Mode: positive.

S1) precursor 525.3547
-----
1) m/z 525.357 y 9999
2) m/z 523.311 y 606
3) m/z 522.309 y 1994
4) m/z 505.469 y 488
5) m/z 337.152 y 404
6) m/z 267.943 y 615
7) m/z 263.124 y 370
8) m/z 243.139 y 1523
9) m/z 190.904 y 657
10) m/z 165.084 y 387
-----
Not annotated. Retention time: 9.0 min.

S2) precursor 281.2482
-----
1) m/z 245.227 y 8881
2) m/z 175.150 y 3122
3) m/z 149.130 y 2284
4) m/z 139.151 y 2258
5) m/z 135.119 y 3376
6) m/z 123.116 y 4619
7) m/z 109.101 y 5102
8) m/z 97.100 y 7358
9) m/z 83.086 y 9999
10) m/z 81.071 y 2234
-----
Ion formula C18H33O2+; adduct and structure open. Retention time: 9.2 min.

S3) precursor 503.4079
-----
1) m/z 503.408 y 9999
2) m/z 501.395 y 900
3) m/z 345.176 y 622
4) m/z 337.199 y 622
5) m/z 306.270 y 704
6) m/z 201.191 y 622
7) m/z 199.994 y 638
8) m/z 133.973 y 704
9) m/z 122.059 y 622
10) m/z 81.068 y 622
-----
Ion formula C30H56NaO4+; adduct and structure open. Another ion of the same compound would help confirm this. Retention time: 9.2 min.

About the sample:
Source: Homo sapiens
Acquired on: maXis
Preparation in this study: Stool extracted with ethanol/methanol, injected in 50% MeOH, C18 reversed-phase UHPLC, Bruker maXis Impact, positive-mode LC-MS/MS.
This injection: extract: ethanol extraction; recent antibiotic use: <1 month; material: stool; clinical group: rotavirus vaccine non-responder
Title: CMI - UVA Fecal Metabolomics 10.11.2018
Tags: CMI, GNPS, Fecal, Metabolomics
